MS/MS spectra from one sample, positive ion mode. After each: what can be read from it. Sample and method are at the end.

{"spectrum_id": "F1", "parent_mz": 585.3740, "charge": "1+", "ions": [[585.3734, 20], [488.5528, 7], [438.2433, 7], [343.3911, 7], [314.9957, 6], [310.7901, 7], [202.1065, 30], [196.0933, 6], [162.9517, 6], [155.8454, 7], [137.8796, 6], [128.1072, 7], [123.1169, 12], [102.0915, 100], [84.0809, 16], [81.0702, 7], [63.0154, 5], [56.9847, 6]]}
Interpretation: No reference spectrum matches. No formula scored well. By mass alone: 128.1072 C7H14NO+, 123.1169 C9H15+, 102.0915 C5H12NO+, 84.0809 C5H10N+, 81.0702 C6H9+. Often a marker: 84.0809 (lysine or pipecolate immonium); isomers are possible. RT = 2.2 min

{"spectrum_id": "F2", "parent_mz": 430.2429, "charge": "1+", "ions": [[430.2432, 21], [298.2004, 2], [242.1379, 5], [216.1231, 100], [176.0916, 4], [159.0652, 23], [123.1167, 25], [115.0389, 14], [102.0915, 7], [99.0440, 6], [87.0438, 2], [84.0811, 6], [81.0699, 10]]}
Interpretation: Likely COC(=O)CCC(=O)OCCN1C(C)(C)CC(OC(=O)CCC(=O)OC)CC1(C)C (C21H35NO8, [M+H]+). RT = 2.8 min.
Ranked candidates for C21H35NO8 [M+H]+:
COC(=O)CCC(=O)OCCN1C(C)(C)CC(OC(=O)CCC(=O)OC)CC1(C)C 77%
something else 23%
Assigned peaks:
430.2432 C21H36NO8+ precursor
242.1379 C12H20NO4+
216.1231 C10H18NO4+
176.0916 C7H14NO4+
159.0652 C7H11O4+ (piece *CCOC(=O)CCC(=O)OC)
123.1167 C9H15+
115.0389 C5H7O3+ (piece *C(=O)CCC(=O)OC)
102.0915 C5H12NO+
99.0440 C5H7O2+
84.0811 C5H10N+ tetrahydropyridinium (piperidine type)
81.0699 C6H9+

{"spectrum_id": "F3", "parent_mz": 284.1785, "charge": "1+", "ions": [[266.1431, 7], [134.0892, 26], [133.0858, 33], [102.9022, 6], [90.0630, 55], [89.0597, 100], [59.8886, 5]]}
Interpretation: Likely Hexaethylene glycol, OCCOCCOCCOCCOCCOCCO (C12H26O7, [M+H]+). Class: Organooxygen compounds. What was isolated is the M+1 isotope of that ion. RT = 1.2 min

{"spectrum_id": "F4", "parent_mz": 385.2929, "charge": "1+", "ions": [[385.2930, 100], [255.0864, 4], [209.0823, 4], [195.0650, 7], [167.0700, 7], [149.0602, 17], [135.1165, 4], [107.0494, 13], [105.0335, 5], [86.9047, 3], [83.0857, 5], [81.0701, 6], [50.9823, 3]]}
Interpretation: Best ion formula, uncertain: C20H42NaO5+. This ion alone may not settle the call. RT = 5.3 min

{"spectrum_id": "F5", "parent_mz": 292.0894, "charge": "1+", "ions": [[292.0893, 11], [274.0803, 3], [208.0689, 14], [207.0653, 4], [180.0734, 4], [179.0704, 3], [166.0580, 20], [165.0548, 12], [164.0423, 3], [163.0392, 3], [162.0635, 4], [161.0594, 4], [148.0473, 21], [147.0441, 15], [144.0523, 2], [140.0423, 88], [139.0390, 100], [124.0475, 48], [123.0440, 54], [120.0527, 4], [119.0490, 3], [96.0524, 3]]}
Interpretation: The ion is C15H15O6+. What was isolated is the M+1 isotope of that ion. RT = 1.5 min

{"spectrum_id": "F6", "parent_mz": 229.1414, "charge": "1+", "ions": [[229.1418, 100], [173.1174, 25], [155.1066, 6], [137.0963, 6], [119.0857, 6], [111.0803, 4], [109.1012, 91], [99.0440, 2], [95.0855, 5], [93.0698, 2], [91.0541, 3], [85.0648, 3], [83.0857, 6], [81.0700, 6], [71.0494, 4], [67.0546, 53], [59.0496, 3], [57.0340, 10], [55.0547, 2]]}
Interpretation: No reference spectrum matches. No formula scored well. By mass alone: 173.1174 C9H17O3+, 155.1066 C9H15O2+, 95.0855 C7H11+. RT = 3.0 min

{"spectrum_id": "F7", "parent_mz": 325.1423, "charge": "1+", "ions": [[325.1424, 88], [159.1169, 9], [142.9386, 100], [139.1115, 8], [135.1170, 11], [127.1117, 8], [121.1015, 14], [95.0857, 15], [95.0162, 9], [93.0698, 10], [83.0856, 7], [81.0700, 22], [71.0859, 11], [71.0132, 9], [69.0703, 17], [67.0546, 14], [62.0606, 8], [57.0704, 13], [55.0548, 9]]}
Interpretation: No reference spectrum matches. No formula scored well. By mass alone: 159.1169 C12H15+, 139.1115 C9H15O+, 135.1170 C10H15+, 127.1117 C8H15O+, 121.1015 C9H13+, 95.0857 C7H11+, 93.0698 C7H9+, 83.0856 C6H11+, 81.0700 C6H9+, 71.0859 C5H11+, 71.0132 C3H3O2+, 69.0703 C5H9+, 67.0546 C5H7+, 62.0606 C2H8NO+, 57.0704 C4H9+, 55.0548 C4H7+. RT = 5.0 min

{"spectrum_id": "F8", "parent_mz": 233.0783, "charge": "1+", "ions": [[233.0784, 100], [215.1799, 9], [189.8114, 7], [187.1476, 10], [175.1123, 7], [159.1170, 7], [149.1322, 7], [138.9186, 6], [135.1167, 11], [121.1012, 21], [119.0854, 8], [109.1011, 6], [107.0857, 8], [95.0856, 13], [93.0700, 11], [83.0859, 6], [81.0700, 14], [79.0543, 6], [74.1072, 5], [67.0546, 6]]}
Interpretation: C11H14NaO4+; most likely C11H14O4 as [M+Na]+. No structure assigned. RT = 5.0 min.
Assigned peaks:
233.0784 C11H14NaO4+ precursor
121.1012 C9H13+
119.0854 C9H11+
109.1011 C8H13+
107.0857 C8H11+
95.0856 C7H11+
93.0700 C7H9+
83.0859 C6H11+
81.0700 C6H9+
79.0543 C6H7+
67.0546 C5H7+

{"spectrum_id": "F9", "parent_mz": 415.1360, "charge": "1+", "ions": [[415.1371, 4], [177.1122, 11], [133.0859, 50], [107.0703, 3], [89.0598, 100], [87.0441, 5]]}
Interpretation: Best ion formula, uncertain: C20H24NaO8+. This ion alone may not settle the call. RT = 2.4 min.
Assigned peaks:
415.1371 C20H24NaO8+ precursor
177.1122 C8H17O4+
133.0859 C6H13O3+
89.0598 C4H9O2+
87.0441 C4H7O2+

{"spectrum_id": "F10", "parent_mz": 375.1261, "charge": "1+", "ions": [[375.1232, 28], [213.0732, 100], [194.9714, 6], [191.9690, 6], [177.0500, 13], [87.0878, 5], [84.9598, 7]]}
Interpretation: Best ion formula, uncertain: C14H24NaO10+. RT = 1.9 min.
Assigned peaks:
375.1232 C14H24NaO10+ precursor
213.0732 C8H14NaO5+

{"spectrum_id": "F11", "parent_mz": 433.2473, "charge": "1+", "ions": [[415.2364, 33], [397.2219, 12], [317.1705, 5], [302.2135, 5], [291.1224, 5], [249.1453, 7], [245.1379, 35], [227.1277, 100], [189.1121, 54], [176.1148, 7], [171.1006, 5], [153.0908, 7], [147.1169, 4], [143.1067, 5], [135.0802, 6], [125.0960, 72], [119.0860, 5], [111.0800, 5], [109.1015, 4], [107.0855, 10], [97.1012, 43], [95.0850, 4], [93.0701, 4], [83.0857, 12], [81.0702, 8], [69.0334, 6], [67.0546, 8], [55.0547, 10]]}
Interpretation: Reads as magnesium adduct ion (MgC18H39N3O5S+). RT = 4.0 min

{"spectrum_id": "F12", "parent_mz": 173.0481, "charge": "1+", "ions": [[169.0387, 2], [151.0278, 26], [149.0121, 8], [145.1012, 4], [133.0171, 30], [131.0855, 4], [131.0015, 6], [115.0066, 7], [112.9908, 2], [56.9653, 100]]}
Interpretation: Reads as calcium adduct ion (CaC6H13O3+). RT = 3.7 min

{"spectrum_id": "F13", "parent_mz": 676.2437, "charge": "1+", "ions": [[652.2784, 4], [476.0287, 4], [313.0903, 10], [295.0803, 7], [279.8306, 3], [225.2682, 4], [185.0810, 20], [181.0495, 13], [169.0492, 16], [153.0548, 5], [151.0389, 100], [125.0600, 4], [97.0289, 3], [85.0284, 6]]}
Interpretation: C29H42NO17+; most likely C29H38O17 as [M+NH4]+. No structure assigned. RT = 2.7 min.
Assigned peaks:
295.0803 C14H15O7+
185.0810 C9H13O4+
181.0495 C9H9O4+
169.0492 C8H9O4+
153.0548 C8H9O3+
151.0389 C8H7O3+
125.0600 C7H9O2+
85.0284 C4H5O2+

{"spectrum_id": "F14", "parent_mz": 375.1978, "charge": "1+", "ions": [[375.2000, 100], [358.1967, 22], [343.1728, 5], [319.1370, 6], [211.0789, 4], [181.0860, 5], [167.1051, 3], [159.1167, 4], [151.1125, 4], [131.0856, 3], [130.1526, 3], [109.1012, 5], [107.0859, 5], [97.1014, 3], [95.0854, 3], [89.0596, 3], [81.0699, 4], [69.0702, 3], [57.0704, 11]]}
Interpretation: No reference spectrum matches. Formula candidates: C22H31O3S+ (score 0.13, explains 87%); C16H32NaO8+ (score 0.11, explains 82%). Losses from the precursor: CH4O to 343.1728. By mass alone: 159.1167 C12H15+, 131.0856 C10H11+, 109.1012 C8H13+, 107.0859 C8H11+, 97.1014 C7H13+, 95.0854 C7H11+, 89.0596 C4H9O2+, 81.0699 C6H9+, 69.0702 C5H9+, 57.0704 C4H9+. RT = 4.8 min

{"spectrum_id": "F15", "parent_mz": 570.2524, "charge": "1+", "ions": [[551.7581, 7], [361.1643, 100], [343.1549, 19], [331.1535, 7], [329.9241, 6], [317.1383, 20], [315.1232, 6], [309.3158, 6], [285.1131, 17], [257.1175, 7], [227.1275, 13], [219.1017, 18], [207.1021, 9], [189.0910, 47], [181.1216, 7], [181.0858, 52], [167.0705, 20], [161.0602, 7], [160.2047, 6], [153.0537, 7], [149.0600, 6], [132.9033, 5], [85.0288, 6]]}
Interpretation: Tentatively COc1cc(C2Oc3c(OC)cc(CCCO)cc3C2COC2OC(CO)C(O)C(O)C2O)cc(OC)c1O or a related isomer (C27H36O12, [M+NH4]+). RT = 2.8 min.
Assigned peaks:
361.1643 C20H25O6+
343.1549 C20H23O5+
331.1535 C19H23O5+
317.1383 C18H21O5+
315.1232 C18H19O5+
285.1131 C17H17O4+
257.1175 C16H17O3+
227.1275 C12H19O4+
219.1017 C13H15O3+
207.1021 C12H15O3+
189.0910 C12H13O2+
181.1216 C11H17O2+
181.0858 C10H13O3+
167.0705 C9H11O3+
161.0602 C10H9O2+
153.0537 C8H9O3+
149.0600 C9H9O2+
85.0288 C4H5O2+

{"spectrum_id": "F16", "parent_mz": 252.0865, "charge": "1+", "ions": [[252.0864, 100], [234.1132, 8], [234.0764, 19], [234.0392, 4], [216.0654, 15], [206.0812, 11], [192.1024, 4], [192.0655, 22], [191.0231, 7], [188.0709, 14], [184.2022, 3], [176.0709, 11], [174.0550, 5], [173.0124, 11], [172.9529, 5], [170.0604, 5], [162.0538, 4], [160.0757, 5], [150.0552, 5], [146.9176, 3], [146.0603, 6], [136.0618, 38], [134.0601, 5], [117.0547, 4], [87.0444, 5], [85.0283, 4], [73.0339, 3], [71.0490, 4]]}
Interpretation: Best ion formula, uncertain: C12H14NO5+. RT = 0.4 min.
Assigned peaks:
252.0864 C12H14NO5+ precursor
234.0764 C12H12NO4+ (H2O lost)
216.0654 C12H10NO3+ (2 H2O lost)
206.0812 C11H12NO3+ (CH2O2 lost)
192.0655 C10H10NO3+ (C2H4O2 lost)
188.0709 C11H10NO2+ (CH2O2 + H2O lost)
176.0709 C10H10NO2+ (C2H4O3 lost)
174.0550 C10H8NO2+ (C2H6O3 lost)
170.0604 C11H8NO+ (CH6O4 lost)
160.0757 C10H10NO+ (C2H4O4 lost)
150.0552 C8H8NO2+
146.0603 C9H8NO+
134.0601 C8H8NO+
117.0547 C5H9O3+
87.0444 C4H7O2+
85.0283 C4H5O2+
71.0490 C4H7O+

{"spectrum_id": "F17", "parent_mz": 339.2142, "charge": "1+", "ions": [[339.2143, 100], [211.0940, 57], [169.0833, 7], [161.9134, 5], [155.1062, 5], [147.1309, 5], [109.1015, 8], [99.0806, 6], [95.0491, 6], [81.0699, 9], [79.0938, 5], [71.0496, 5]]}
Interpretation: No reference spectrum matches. Formula candidates: C17H32NaO5+ (score 0.20, explains 79%). By mass alone: 109.1015 C8H13+, 99.0806 C6H11O+, 95.0491 C6H7O+, 81.0699 C6H9+, 71.0496 C4H7O+. RT = 4.5 min

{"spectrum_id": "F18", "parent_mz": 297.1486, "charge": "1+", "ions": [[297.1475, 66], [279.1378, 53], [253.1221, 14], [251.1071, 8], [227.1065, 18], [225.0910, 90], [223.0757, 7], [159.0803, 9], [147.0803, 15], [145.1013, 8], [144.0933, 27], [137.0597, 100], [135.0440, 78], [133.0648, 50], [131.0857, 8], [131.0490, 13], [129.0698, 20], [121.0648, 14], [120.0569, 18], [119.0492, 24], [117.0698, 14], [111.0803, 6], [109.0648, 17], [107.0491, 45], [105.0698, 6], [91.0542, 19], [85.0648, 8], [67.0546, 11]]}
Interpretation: Best ion formula, uncertain: C19H21O3+. This scan alone may not settle the call. RT = 3.4 min.
Assigned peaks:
297.1475 C19H21O3+ precursor
279.1378 C19H19O2+ (H2O lost)
253.1221 C17H17O2+ (C2H4O lost)
251.1071 C17H15O2+ (C2H6O lost)
227.1065 C15H15O2+ (C4H6O lost)
225.0910 C15H13O2+ (C4H8O lost)
223.0757 C15H11O2+ (C4H10O lost)
159.0803 C11H11O+
147.0803 C10H11O+
145.1013 C11H13+
144.0933 C11H12+•
137.0597 C8H9O2+
135.0440 C8H7O2+
133.0648 C9H9O+
131.0857 C10H11+
131.0490 C9H7O+
129.0698 C10H9+
121.0648 C8H9O+
120.0569 C8H8O+•
119.0492 C8H7O+
117.0698 C9H9+
111.0803 C7H11O+
109.0648 C7H9O+
107.0491 C7H7O+
105.0698 C8H9+
91.0542 C7H7+
85.0648 C5H9O+
67.0546 C5H7+

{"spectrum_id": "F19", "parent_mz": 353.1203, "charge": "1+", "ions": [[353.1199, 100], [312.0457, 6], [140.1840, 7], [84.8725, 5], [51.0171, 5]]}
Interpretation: Best ion formula, uncertain: C13H25N2O5S2+. This scan alone may not settle the call. RT = 0.9 min

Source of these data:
Source: Homo sapiens
Mass spectrometer: Q Exactive
Sample metadata: method: C18 reverse phase, positive ESI, Q Exactive; treatment: bacteriophage therapy with antibiotics; clinical group: Staphylococcus aureus device infection; extract: ethanol-water (1:1); time: day 18; material: nasal cavity swab
Project: Bacteriophage
